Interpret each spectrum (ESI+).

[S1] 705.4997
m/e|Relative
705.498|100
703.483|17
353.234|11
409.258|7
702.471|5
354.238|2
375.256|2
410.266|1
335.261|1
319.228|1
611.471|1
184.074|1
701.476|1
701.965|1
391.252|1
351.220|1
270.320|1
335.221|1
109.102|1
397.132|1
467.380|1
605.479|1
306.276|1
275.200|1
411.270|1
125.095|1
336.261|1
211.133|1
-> Ion formula probably C39H70NaO9+. tR 472 s.

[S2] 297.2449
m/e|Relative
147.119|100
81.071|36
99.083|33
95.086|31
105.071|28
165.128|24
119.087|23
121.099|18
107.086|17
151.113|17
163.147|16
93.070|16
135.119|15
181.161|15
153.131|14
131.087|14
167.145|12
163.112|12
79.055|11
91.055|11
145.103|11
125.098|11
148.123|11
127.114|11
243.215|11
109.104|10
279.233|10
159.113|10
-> Ion formula C18H33O3+; adduct and structure open. Much of the strong signal is not assigned to this ion. tR 452 s.

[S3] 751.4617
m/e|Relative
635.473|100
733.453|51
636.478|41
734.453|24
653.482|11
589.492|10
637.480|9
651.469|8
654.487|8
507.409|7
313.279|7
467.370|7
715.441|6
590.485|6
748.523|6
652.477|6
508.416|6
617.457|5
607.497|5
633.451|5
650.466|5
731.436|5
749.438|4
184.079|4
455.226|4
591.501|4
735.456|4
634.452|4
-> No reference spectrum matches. Candidate ion formulas, none certain: C40H69N2O7P2+ 0.15. Losses from the precursor: H2O to 733.453, H3PO4 to 653.482. tR 538 s.

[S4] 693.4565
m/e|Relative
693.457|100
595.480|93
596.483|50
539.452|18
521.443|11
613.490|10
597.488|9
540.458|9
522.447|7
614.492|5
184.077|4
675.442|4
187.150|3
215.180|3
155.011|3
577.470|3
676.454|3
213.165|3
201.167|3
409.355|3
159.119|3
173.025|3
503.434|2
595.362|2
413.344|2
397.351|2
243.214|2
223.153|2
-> Ion formula probably C39H66O8P+. tR 512 s.

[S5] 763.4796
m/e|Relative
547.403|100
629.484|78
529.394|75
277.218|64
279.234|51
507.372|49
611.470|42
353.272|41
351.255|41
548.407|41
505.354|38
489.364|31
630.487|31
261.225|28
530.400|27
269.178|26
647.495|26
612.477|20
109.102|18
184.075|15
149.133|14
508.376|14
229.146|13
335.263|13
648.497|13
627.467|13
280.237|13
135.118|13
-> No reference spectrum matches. No confident formula. Low-mass fragments fit 149.133 C11H17+, 135.118 C10H15+, 109.102 C8H13+. tR 442 s.

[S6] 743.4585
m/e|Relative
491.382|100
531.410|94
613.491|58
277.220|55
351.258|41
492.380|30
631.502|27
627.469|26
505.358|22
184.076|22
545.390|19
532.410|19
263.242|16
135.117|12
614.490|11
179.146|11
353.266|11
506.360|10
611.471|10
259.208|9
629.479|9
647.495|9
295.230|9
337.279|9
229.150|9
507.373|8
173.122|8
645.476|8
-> Ion formula probably C41H69NaO8P+. Another ion of the same compound would help confirm this. Estimated probability 0.53. tR 496 s.
Peaks:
135.117: C10H15+
259.208: C18H27O+
353.266: C19H38NaO4+

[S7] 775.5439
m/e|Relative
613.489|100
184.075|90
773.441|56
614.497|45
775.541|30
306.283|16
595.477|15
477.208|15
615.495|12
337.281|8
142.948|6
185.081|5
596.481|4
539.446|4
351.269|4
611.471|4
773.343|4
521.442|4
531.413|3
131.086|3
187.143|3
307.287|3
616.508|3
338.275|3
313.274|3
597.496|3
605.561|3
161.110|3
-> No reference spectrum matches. No confident formula. Losses from the precursor: C6H10O5 to 613.489, C6H12O6 to 595.477. tR 510 s.

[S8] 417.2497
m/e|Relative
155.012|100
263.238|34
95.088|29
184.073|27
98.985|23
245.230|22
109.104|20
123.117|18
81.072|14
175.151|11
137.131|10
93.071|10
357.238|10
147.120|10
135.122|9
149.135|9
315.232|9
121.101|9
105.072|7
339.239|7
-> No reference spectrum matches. No confident formula. Low-mass fragments fit 123.117 C9H15+, 121.101 C9H13+, 93.071 C7H9+. tR 446 s.

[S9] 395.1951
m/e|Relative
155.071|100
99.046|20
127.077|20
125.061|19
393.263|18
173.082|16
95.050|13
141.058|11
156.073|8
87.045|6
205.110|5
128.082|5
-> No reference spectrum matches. No confident formula. Low-mass fragments fit 95.050 C6H7O+, 87.045 C4H7O2+. tR 394 s.

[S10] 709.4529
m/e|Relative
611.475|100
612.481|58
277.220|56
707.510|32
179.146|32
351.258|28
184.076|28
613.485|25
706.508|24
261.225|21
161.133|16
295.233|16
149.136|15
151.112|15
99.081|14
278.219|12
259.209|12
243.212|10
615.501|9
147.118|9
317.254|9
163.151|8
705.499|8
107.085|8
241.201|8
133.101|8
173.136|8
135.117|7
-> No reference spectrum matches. No confident formula. Losses from the precursor: H3PO4 to 611.475. Low-mass fragments fit 161.133 C12H17+, 147.118 C11H15+, 135.117 C10H15+, 107.085 C8H11+. tR 523 s.

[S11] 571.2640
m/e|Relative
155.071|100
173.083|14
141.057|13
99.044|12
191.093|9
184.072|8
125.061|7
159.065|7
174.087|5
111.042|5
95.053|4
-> Ion formula probably C24H43O15+. Estimated probability 0.82. tR 394 s.
Peaks:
99.044: C5H7O2+
125.061: C7H9O2+
155.071: C8H11O3+
159.065: C7H11O4+
173.083: C8H13O4+
191.093: C8H15O5+

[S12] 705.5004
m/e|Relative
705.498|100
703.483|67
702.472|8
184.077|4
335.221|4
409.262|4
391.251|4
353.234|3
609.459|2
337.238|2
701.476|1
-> Likely formula C39H70O9 ([M+Na]+, ion C39H70NaO9+). tR 502 s.

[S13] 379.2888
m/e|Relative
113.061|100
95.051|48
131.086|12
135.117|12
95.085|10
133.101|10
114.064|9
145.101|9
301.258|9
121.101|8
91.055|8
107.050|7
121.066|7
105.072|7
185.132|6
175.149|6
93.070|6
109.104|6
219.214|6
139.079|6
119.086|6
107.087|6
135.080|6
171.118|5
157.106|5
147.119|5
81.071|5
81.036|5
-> Likely formula C23H38O4 ([M+H]+, ion C23H39O4+). Estimated probability 0.70. tR 507 s.
Peaks:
81.071: C6H9+
91.055: C7H7+
93.070: C7H9+
95.051: C6H7O+
95.085: C7H11+
107.050: C7H7O+
107.087: C8H11+
113.061: C6H9O2+
119.086: C9H11+
121.066: C8H9O+
121.101: C9H13+
131.086: C10H11+
133.101: C10H13+
135.080: C9H11O+
135.117: C10H15+
145.101: C11H13+
171.118: C13H15+
175.149: C13H19+
185.132: C14H17+
Ranked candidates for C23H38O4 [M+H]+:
Persenone A, CCCCCC=CCC=CCCCCCC=CC(=O)CC(O)COC(C)=O (49%)
other (51%)

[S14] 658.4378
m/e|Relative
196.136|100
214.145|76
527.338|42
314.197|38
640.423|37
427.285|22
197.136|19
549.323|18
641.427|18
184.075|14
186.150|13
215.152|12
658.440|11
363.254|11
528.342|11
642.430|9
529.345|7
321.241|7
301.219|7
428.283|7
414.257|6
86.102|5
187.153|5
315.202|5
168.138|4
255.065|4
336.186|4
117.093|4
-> Ion formula probably C32H60N5O9+. tR 476 s.

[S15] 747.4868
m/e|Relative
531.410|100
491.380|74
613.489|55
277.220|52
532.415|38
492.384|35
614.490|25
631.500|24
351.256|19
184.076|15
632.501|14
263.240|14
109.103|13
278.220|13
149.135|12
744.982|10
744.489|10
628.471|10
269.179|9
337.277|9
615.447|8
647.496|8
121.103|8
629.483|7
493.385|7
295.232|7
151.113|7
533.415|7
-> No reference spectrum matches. No confident formula. Low-mass fragments fit 151.113 C10H15O+, 121.103 C9H13+, 109.103 C8H13+. tR 494 s.

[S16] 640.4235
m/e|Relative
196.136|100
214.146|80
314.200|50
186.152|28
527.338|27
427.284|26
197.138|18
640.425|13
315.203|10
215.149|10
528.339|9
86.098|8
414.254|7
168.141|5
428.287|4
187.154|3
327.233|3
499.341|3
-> [M+H]+ of C33H57N3O9; best candidate, uncertain: Enniatin B, CC(C)C1OC(=O)C(C(C)C)N(C)C(=O)C(C(C)C)OC(=O)C(C(C)C)N(C)C(=O)C(C(C)C)OC(=O)C(C(C)C)N(C)C1=O. Estimated probability 0.63. tR 476 s.
Peaks:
214.146: C14H18N2+•
314.200: C19H26N2O2+•
427.284: C22H39N2O6+
527.338: C32H47O6+
640.425: precursor
Ranked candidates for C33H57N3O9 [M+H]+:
Enniatin B, CC(C)C1OC(=O)C(C(C)C)N(C)C(=O)C(C(C)C)OC(=O)C(C(C)C)N(C)C(=O)C(C(C)C)OC(=O)C(C(C)C)N(C)C1=O (63%)
CCC(C)C1OC(=O)C(C(C)C)NC(=O)C(C(C)C)OC(=O)C(C(C)C)N(C)C(=O)C(C(C)C)OC(=O)C(C(C)C)N(C)C1=O (6%)
CCCC1OC(=O)C(C(C)C)N(C)C(=O)C(CCC)OC(=O)C(C(C)C)N(C)C(=O)C(CCC)OC(=O)C(C(C)C)N(C)C1=O (6%)
other (25%)

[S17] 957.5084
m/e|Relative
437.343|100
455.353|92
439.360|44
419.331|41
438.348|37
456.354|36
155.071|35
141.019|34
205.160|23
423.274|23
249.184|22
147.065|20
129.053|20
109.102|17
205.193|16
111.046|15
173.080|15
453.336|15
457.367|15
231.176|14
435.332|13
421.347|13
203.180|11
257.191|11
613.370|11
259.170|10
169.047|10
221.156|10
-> Likely formula C48H76O19 ([M+H]+, ion C48H77O19+). Estimated probability 0.84. tR 330 s.
Peaks:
109.102: C8H13+
141.019: C6H5O4+
147.065: C6H11O4+
155.071: C8H11O3+
173.080: C8H13O4+
203.180: C15H23+
205.160: C14H21O+
231.176: C16H23O+
249.184: C16H25O2+
257.191: C18H25O+
259.170: C17H23O2+
419.331: C30H43O+
421.347: C30H45O+
423.274: C24H39O6+
435.332: C23H47O7+
437.343: C30H45O2+
439.360: C30H47O2+
453.336: C30H45O3+
455.353: C30H47O3+
457.367: C30H49O3+
Ranked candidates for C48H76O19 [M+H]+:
CC1OC(OC2C(OC3C(OC4CCC5(C)C(CCC6(C)C5CC=C5C7CC(C)(C)CC(O)C7(C)CC(=O)C56C)C4(C)CO)OC(C(=O)O)C(O)C3O)OC(CO)C(O)C2O)C(O)C(O)C1O (25%)
CC1OC(OC2C(OC3C(OC4CCC5(C)C(CCC6(C)C5CC=C5C7CC(C)(C)CC(O)C7(C)C(=O)CC56CO)C4(C)C)OC(C(=O)O)C(O)C3O)OC(CO)C(O)C2O)C(O)C(O)C1O (3%)
other (72%)

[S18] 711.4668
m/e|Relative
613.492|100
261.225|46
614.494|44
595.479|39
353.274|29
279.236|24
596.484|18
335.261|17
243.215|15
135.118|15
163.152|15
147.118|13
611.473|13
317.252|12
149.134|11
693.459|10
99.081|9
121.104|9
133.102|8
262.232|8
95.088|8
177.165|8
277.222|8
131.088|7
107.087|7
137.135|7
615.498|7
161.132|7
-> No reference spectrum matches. No confident formula. Losses from the precursor: H3PO4 to 613.492. Low-mass fragments fit 149.134 C11H17+, 147.118 C11H15+, 135.118 C10H15+, 133.102 C10H13+, 99.081 C6H11O+. tR 539 s.

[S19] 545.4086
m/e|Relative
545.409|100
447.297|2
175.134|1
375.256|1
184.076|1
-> Tentatively the lipid SM 24:1;O2 (C29H59N2O6P, [M+H-H2O]+). Estimated probability 0.53. tR 511 s.
Peaks:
184.076: C12H10NO+
447.297: C22H44N2O5P+ (loss of C7H14)
545.409: precursor

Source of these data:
Source given for the study: food metagenome
Acquired on: maXis
Method: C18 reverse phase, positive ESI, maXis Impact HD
Extract: ethanol-water
Material: food
Study: GFOP - Food - Plate1-26;28
Keywords: Food, Global FoodOmics, GFOP, Beverage
Repository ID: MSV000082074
